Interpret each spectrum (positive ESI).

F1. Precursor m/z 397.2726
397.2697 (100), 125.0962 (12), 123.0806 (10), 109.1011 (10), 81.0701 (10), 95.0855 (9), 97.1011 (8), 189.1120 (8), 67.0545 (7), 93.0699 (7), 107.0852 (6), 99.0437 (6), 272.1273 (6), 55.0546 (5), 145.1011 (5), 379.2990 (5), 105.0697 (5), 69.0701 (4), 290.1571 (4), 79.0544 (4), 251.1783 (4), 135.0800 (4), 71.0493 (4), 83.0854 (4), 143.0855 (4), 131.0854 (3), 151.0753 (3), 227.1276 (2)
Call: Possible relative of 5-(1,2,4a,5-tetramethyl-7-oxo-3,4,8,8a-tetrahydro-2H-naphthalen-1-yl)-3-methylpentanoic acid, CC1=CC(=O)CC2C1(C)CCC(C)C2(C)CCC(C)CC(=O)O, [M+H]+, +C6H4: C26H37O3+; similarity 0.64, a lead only. Formula candidates: C26H37O3+ (77% of fragment height). If C26H37O3+: main product ions: 151.0753 C9H11O2+, 145.1011 C11H13+, 143.0855 C11H11+, 135.0800 C9H11O+, 131.0854 C10H11+, 125.0962 C8H13O+, 123.0806 C8H11O+, 109.1011 C8H13+, 107.0852 C8H11+, 105.0697 C8H9+, 99.0437 C5H7O2+, 97.1011 C7H13+, 95.0855 C7H11+, 93.0699 C7H9+, 83.0854 C6H11+, 81.0701 C6H9+, 79.0544 C6H7+, 71.0493 C4H7O+, 69.0701 C5H9+, 67.0545 C5H7+, 55.0546 C4H7+. RT 282 s.

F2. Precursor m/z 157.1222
142.0778 (100), 69.0702 (81, C5H9+ loss of C4H8O2), 129.0699 (74), 55.0548 (53, C4H7+), 97.0649 (44, C6H9O+ loss of C3H8O), 102.0914 (44), 93.0700 (43, C7H9+ loss of C2H8O2), 95.0855 (37, C7H11+ loss of C2H6O2), 83.0493 (36, C5H7O+ loss of C4H10O), 83.0856 (34, C6H11+ loss of C3H6O2), 97.1013 (24, C7H13+ loss of C2H4O2), 139.1114 (23, C9H15O+ loss of H2O), 121.1011 (21, C9H13+ loss of 2 H2O), 111.0805 (20, C7H11O+ loss of C2H6O), 57.0702 (18, C4H9+), 115.9640 (18), 81.0700 (16, C6H9+ loss of C3H8O2), 79.0545 (16, C6H7+ loss of C3H10O2), 67.0546 (16, C5H7+ loss of C4H10O2), 71.0857 (14, C5H11+ loss of C4H6O2), 141.0695 (13), 133.9746 (7), 91.0545 (6, C7H7+ loss of C2H10O2), 115.0542 (6), 74.9378 (6), 71.0497 (5, C4H7O+ loss of C5H10O), 139.0760 (5), 125.0026 (5)
Call: Ion C9H17O2+, likely [M+H]+ of C9H16O2; structure open. RT 282 s.
Chance of each structure for C9H16O2 [M+H]+: Delta-nonalactone, CCCCC1CCCC(=O)O1 0.08 | Allyl hexanoate, C=CCOC(=O)CCCCC 0.04 | not listed 0.88

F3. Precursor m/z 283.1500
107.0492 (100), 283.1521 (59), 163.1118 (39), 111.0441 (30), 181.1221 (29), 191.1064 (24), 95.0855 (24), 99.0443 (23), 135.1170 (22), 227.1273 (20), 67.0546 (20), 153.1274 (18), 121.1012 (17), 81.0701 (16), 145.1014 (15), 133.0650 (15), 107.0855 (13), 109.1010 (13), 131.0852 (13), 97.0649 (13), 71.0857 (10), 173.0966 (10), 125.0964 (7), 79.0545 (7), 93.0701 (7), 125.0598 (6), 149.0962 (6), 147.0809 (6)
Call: Low-mass fragments fit 153.1274 C10H17O+, 145.1014 C11H13+, 131.0852 C10H11+, 125.0964 C8H13O+, 121.1012 C9H13+, 109.1010 C8H13+, 107.0855 C8H11+, 99.0443 C5H7O2+, 97.0649 C6H9O+, 95.0855 C7H11+, 93.0701 C7H9+, 81.0701 C6H9+, 79.0545 C6H7+, 71.0857 C5H11+, 67.0546 C5H7+. RT 282 s.

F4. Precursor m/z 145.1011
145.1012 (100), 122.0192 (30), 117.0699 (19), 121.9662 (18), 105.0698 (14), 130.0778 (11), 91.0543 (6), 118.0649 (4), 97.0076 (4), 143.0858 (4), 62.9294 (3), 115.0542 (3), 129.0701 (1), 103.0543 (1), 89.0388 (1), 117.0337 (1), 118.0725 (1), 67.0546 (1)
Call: Ion formula C11H13+; adduct and structure open. RT 283 s.

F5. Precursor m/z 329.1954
95.0855 (100, C7H11+), 125.0961 (68, C8H13O+), 123.0805 (50, C8H11O+), 97.1012 (50, C7H13+), 189.1123 (41, C9H17O4+), 141.0909 (41, C8H13O2+), 81.0700 (23, C6H9+), 67.0546 (22, C5H7+), 99.0804 (21, C6H11O+), 107.0854 (18, C8H11+), 93.0699 (18, C7H9+), 55.0548 (15, C4H7+), 153.0912 (15, C9H13O2+), 79.0545 (14, C6H7+), 71.0859 (14, C5H11+), 83.0856 (14, C6H11+), 109.1014 (7, C8H13+), 105.0698 (7, C8H9+), 69.0703 (6, C5H9+), 135.0803 (6, C9H11O+), 149.0966 (6, C10H13O+), 145.1015 (6, C11H13+), 133.1011 (6, C10H13+), 131.0852 (6, C10H11+), 283.1700 (6), 137.0594 (5, C8H9O2+), 171.1017 (5, C9H15O3+), 121.1013 (5, C9H13+)
Call: Ion C17H29O6+, likely [M+H]+ of C17H28O6; structure open. RT 284 s.

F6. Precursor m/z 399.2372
109.1012 (100, C8H13+), 83.0857 (47, C6H11+), 97.1012 (47, C7H13+), 125.0962 (43, C8H13O+), 399.2376 (43, precursor), 81.0701 (35, C6H9+), 67.0546 (34, C5H7+), 95.0855 (33, C7H11+), 123.1170 (30, C9H15+), 111.0807 (27, C7H11O+), 189.1119 (27, C9H17O4+), 107.0856 (24, C8H11+), 175.0966 (22, C8H15O4+), 55.0548 (20, C4H7+), 133.1010 (19, C10H13+), 99.0443 (16, C5H7O2+), 93.0700 (15, C7H9+), 227.1274 (15, C12H19O4+), 71.0495 (14, C4H7O+), 69.0702 (13, C5H9+), 123.0802 (13, C8H11O+), 71.0857 (13, C5H11+), 137.0963 (12, C9H13O+), 79.0545 (12, C6H7+), 145.1010 (12, C11H13+), 99.0806 (11, C6H11O+), 271.1143 (10), 119.0857 (7, C9H11+)
Call: Ion formula C21H35O7+; adduct and structure open. This scan alone may not settle the call. RT 284 s.

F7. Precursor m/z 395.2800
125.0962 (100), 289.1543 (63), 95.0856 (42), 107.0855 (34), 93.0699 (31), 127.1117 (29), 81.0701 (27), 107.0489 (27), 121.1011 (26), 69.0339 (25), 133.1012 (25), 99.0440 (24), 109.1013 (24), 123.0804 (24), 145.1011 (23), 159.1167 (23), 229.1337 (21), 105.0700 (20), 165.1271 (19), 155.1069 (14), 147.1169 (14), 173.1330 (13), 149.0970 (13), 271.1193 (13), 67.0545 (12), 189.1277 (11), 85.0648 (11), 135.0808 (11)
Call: Low-mass fragments fit 173.1330 C13H17+, 165.1271 C11H17O+, 159.1167 C12H15+, 155.1069 C9H15O2+, 147.1169 C11H15+, 145.1011 C11H13+, 135.0808 C9H11O+, 133.1012 C10H13+, 127.1117 C8H15O+, 125.0962 C8H13O+, 123.0804 C8H11O+, 121.1011 C9H13+, 109.1013 C8H13+, 107.0855 C8H11+, 107.0489 C7H7O+, 105.0700 C8H9+, 99.0440 C5H7O2+, 95.0856 C7H11+, 93.0699 C7H9+, 85.0648 C5H9O+, 81.0701 C6H9+, 69.0339 C4H5O+, 67.0545 C5H7+. RT 285 s.

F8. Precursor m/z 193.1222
193.1225 (100, precursor), 133.1012 (54, C10H13+ loss of C2H4O2), 105.0701 (41, C8H9+ loss of C4H8O2), 81.0336 (39, C5H5O+), 135.0441 (38, C8H7O2+ loss of C4H10), 147.1170 (27, C11H15+ loss of CH2O2), 107.0856 (27, C8H11+ loss of C4H6O2), 119.0855 (27, C9H11+ loss of C3H6O2), 95.0493 (26, C6H7O+ loss of C6H10O), 175.1483 (22), 175.1119 (20, C12H15O+ loss of H2O), 91.0542 (20, C7H7+), 81.0701 (19, C6H9+), 93.0698 (18, C7H9+), 123.0441 (16, C7H7O2+ loss of C5H10), 109.1013 (15, C8H13+ loss of C4H4O2), 67.0546 (15, C5H7+), 95.0857 (13, C7H11+ loss of C5H6O2), 137.0962 (13, C9H13O+ loss of C3H4O), 58.0656 (13), 79.0545 (12, C6H7+), 133.0648 (11, C9H9O+ loss of C3H8O), 151.1120 (11, C10H15O+ loss of C2H2O), 83.0855 (10, C6H11+), 109.0650 (10, C7H9O+ loss of C5H8O), 135.0804 (10, C9H11O+ loss of C3H6O), 135.1170 (10, C10H15+ loss of C2H2O2), 157.1016 (10, C12H13+ loss of 2 H2O)
Call: [M+H-H2O]+ of C12H18O3; a weak lead is Jasmonic acid, CCC=CCC1C(=O)CCC1CC(=O)O or something close to it. RT 286 s.
Chance of each structure for C12H18O3 [M+H-H2O]+: Jasmonic acid, CCC=CCC1C(=O)CCC1CC(=O)O 0.19 | not listed 0.81

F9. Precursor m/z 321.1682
321.1676 (100, precursor), 303.1956 (23), 81.0701 (19, C6H9+), 107.0856 (16, C8H11+), 123.0805 (15, C8H11O+), 159.1176 (13, C12H15+), 133.1010 (13, C10H13+), 93.0700 (13, C7H9+), 109.1015 (13, C8H13+), 121.1011 (13, C9H13+), 109.0649 (8, C7H9O+), 145.1010 (8, C11H13+), 105.0703 (8, C8H9+), 99.0443 (7, C5H7O2+), 95.0491 (7, C6H7O+), 95.0857 (7, C7H11+), 151.1115 (6, C10H15O+), 163.1128 (6), 67.0545 (6, C5H7+), 125.0968 (6, C8H13O+), 303.1626 (6), 188.0467 (5), 151.0752 (5, C9H11O2+), 119.0855 (5, C9H11+), 99.0806 (5, C6H11O+), 189.1272 (5, C13H17O+), 71.0494 (5, C4H7O+), 135.1166 (4, C10H15+)
Call: Ion formula probably C16H26NaO5+. This ion alone may not settle the call. RT 286 s.

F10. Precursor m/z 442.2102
84.0809 (100, C5H10N+), 442.2093 (21, precursor), 130.0864 (16, C6H12NO2+), 147.1127 (13, C6H15N2O2+), 202.0845 (9, C10H13NNaO2+), 97.1012 (9, C7H13+), 83.0857 (8, C6H11+), 129.1021 (8, C6H13N2O+), 95.0855 (8, C7H11+), 69.0701 (7, C5H9+), 317.1271 (7, C18H18N2NaO2+), 85.0841 (6), 313.1523 (5, C16H22N2NaO3+), 81.0701 (5, C6H9+), 109.1013 (5, C8H13+), 125.0962 (5, C8H13O+), 107.0857 (4, C8H11+), 325.1531 (4, C17H22N2NaO3+), 67.0546 (4, C5H7+), 423.3223 (4), 55.0548 (4, C4H7+), 133.1012 (4), 277.2167 (4), 93.0700 (4), 149.0962 (4), 188.0682 (3), 135.1170 (3), 121.1013 (3)
Call: Ion C25H29N3NaO3+, likely [M+Na]+ of C25H29N3O3; structure open. This scan alone may not settle the call. RT 287 s.

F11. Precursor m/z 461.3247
461.3243 (100, precursor), 99.0440 (7, C5H7O2+), 163.1119 (5, C11H15O+), 107.0854 (5, C8H11+), 59.0497 (3, C3H7O+), 121.1013 (3, C9H13+), 125.0961 (3, C8H13O+), 71.0495 (3, C4H7O+), 81.0701 (3, C6H9+), 121.0285 (3, C7H5O2+), 95.0856 (3, C7H11+), 149.0967 (2, C10H13O+), 83.0858 (2, C6H11+), 165.0911 (2, C10H13O2+), 105.0701 (2, C8H9+), 133.1012 (2, C10H13+), 109.0650 (2, C7H9O+), 123.0806 (2, C8H11O+), 93.0696 (2, C7H9+), 101.0595 (2, C5H9O2+), 161.0971 (2), 237.2851 (2), 69.0701 (2, C5H9+), 139.0758 (2, C8H11O2+), 145.1011 (2, C11H13+), 183.1016 (2, C10H15O3+), 147.1170 (2, C11H15+), 83.0494 (1, C5H7O+)
Call: Ion C28H45O5+, likely [M+H]+ of C28H44O5; structure open. This scan alone may not settle the call. RT 288 s.

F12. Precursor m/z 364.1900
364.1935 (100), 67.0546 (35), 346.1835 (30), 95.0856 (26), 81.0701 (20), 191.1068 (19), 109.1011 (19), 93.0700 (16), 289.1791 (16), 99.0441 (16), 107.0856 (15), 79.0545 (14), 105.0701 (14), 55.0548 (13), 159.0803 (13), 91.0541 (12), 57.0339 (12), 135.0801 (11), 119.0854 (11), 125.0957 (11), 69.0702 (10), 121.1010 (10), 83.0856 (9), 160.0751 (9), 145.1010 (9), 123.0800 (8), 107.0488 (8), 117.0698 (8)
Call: Low-mass fragments fit 145.1010 C11H13+, 135.0801 C9H11O+, 125.0957 C8H13O+, 121.1010 C9H13+, 119.0854 C9H11+, 117.0698 C9H9+, 109.1011 C8H13+, 107.0856 C8H11+, 107.0488 C7H7O+, 105.0701 C8H9+, 99.0441 C5H7O2+, 95.0856 C7H11+, 93.0700 C7H9+, 91.0541 C7H7+, 83.0856 C6H11+, 81.0701 C6H9+, 79.0545 C6H7+, 69.0702 C5H9+, 67.0546 C5H7+, 57.0339 C3H5O+, 55.0548 C4H7+. Commonly read as 91.0541 (benzyl or tropylium), though other structures fit. RT 288 s.

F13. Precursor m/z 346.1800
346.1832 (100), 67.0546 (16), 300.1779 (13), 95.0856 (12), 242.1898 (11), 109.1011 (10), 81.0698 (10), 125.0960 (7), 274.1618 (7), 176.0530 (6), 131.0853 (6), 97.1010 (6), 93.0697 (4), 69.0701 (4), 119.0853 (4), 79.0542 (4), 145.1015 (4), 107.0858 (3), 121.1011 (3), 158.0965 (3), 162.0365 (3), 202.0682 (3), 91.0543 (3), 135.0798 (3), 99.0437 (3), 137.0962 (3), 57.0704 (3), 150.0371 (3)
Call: Low-mass fragments fit 158.0965 C11H12N+, 145.1015 C11H13+, 137.0962 C9H13O+, 131.0853 C10H11+, 125.0960 C8H13O+, 121.1011 C9H13+, 119.0853 C9H11+, 109.1011 C8H13+, 107.0858 C8H11+, 99.0437 C5H7O2+, 97.1010 C7H13+, 95.0856 C7H11+, 93.0697 C7H9+, 91.0543 C7H7+, 81.0698 C6H9+, 79.0542 C6H7+, 69.0701 C5H9+, 67.0546 C5H7+, 57.0704 C4H9+. Commonly read as 91.0543 (benzyl or tropylium), though other structures fit. RT 288 s.

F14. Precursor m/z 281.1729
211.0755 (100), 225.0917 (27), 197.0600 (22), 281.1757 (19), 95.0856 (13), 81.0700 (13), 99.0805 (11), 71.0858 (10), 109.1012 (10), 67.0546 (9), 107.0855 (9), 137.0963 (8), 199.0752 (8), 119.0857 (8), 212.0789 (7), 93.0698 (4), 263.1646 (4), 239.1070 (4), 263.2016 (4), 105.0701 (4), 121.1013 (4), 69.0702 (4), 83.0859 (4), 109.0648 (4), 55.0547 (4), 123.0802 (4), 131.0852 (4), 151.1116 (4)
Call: Ion formula probably C16H25O4+. Much of the strong signal is not assigned to this ion. RT 289 s.

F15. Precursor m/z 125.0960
84.9598 (100), 125.0964 (65, precursor), 107.0856 (30, C8H11+ loss of H2O), 55.0548 (29, C4H7+ loss of C4H6O), 83.0493 (26, C5H7O+ loss of C3H6), 102.9703 (25), 81.0701 (21, C6H9+ loss of C2H4O), 79.0544 (20, C6H7+ loss of C2H6O), 69.0338 (19, C4H5O+ loss of C4H8), 97.0649 (14, C6H9O+ loss of C2H4), 120.9808 (11), 97.1013 (10, C7H13+ loss of CO), 69.0702 (9, C5H9+ loss of C3H4O), 83.0857 (9, C6H11+ loss of C2H2O), 55.0184 (7, C3H3O+ loss of C5H10), 56.9654 (6), 67.0546 (5, C5H7+ loss of C3H6O), 84.0447 (5), 71.9524 (4), 91.0545 (4), 116.9717 (4)
Call: Ion C8H13O+, likely [M+H]+ of C8H12O; structure open. RT 289 s.
Chance of each structure for C8H12O [M+H]+: 3,5-Dimethyl-2-cyclohexen-1-one, CC1=CC(=O)CC(C)C1 0.04 | 3,4-dimethylcyclohex-2-en-1-one, CC1=CC(=O)CCC1C 0.04 | 2,5-dimethylcyclohex-2-en-1-one, CC1=CCC(C)CC1=O 0.04 | not listed 0.88

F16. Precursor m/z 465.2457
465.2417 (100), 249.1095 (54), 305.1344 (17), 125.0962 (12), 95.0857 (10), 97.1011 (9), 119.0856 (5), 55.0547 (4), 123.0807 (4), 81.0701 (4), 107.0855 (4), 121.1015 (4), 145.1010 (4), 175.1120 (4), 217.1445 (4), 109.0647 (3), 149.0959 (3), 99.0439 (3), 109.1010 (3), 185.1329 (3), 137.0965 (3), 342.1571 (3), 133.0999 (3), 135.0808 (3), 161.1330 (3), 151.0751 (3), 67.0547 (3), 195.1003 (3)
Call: Low-mass fragments fit 161.1330 C12H17+, 149.0959 C10H13O+, 145.1010 C11H13+, 137.0965 C9H13O+, 135.0808 C9H11O+, 125.0962 C8H13O+, 123.0807 C8H11O+, 121.1015 C9H13+, 119.0856 C9H11+, 109.1010 C8H13+, 109.0647 C7H9O+, 107.0855 C8H11+, 99.0439 C5H7O2+, 97.1011 C7H13+, 95.0857 C7H11+, 81.0701 C6H9+, 67.0547 C5H7+, 55.0547 C4H7+. RT 289 s.

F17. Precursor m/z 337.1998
319.2439 (100), 337.1999 (94, precursor), 81.0701 (58, C6H9+), 121.1010 (57, C9H13+), 107.0855 (50, C8H11+), 93.0699 (49, C7H9+), 95.0855 (47, C7H11+), 119.0856 (43, C9H11+), 133.1011 (41, C10H13+), 125.0961 (36, C8H13O+), 109.1013 (34, C8H13+), 209.1323 (33, C16H17+), 211.1484 (32, C16H19+), 213.1636 (31, C16H21+), 157.1017 (30, C12H13+), 123.0807 (30, C8H11O+), 227.1796 (28, C17H23+), 241.1590 (28, C17H21O+ loss of C2H8O4), 197.1327 (28), 99.0805 (28, C6H11O+), 97.0648 (27, C6H9O+), 159.1172 (26, C12H15+), 131.0853 (25, C10H11+), 319.1892 (24, C19H27O4+ loss of H2O), 149.0964 (17, C10H13O+), 249.1644 (16), 135.1168 (16, C10H15+), 291.1949 (16, C18H27O3+ loss of CH2O2)
Call: Ion formula probably C19H29O5+. This scan alone may not settle the call. RT 289 s.

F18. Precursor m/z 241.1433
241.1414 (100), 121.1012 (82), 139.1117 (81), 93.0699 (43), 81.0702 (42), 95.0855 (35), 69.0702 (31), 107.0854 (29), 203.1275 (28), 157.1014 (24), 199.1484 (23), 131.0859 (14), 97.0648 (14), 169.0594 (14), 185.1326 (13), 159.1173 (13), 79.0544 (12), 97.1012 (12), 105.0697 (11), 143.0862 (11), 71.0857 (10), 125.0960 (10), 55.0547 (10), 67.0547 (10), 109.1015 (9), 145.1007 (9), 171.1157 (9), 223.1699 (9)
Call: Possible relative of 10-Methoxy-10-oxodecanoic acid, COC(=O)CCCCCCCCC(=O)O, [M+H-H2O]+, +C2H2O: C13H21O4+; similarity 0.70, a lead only. Formula candidates: C13H21O4+ (84% of fragment height). Top candidate: [M+H]+ of C13H20O4. If C13H21O4+: assigned ions: 203.1275 C10H19O4+, 159.1173 C12H15+, 157.1014 C12H13+, 145.1007 C11H13+, 143.0862 C11H11+, 139.1117 C9H15O+, 131.0859 C10H11+, 125.0960 C8H13O+, 121.1012 C9H13+, 109.1015 C8H13+, 107.0854 C8H11+, 105.0697 C8H9+, 97.1012 C7H13+, 97.0648 C6H9O+, 95.0855 C7H11+, 93.0699 C7H9+, 81.0702 C6H9+, 79.0544 C6H7+, 71.0857 C5H11+, 69.0702 C5H9+, 67.0547 C5H7+, 55.0547 C4H7+. Neutral losses: C5H8O4 to 109.1015, C6H10O4 to 95.0855. RT 290 s.

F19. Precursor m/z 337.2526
337.2519 (100, precursor), 319.2435 (28), 95.0856 (18, C7H11+), 93.0700 (16, C7H9+), 121.1012 (16, C9H13+), 109.1011 (15, C8H13+), 81.0702 (15, C6H9+), 109.0648 (13, C7H9O+), 159.1171 (12, C12H15+), 107.0857 (12, C8H11+), 149.0965 (12, C10H13O+), 213.1643 (11, C16H21+), 147.1172 (11, C11H15+), 199.1481 (11, C15H19+), 145.1015 (11, C11H13+), 99.0805 (10, C6H11O+), 133.1015 (10, C10H13+), 105.0698 (10, C8H9+), 125.0954 (9, C8H13O+), 67.0547 (9, C5H7+), 319.1907 (9), 211.1487 (9, C16H19+), 209.1328 (9, C16H17+), 173.1320 (6, C13H17+), 291.1960 (6), 171.1168 (6, C13H15+), 227.1801 (6, C17H23+), 119.0853 (6, C9H11+)
Call: Ion formula C24H33O+; adduct and structure open. RT 290 s.

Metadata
Source: Homo sapiens
MS platform: Q Exactive
This injection: extract: ethanol-water (9:1); material: stool; time: visit 1; treatment: sleep restriction/sleep loss; method: C18 reverse phase, positive mode, Q Exactive
Data set: ONR Primary - Stool
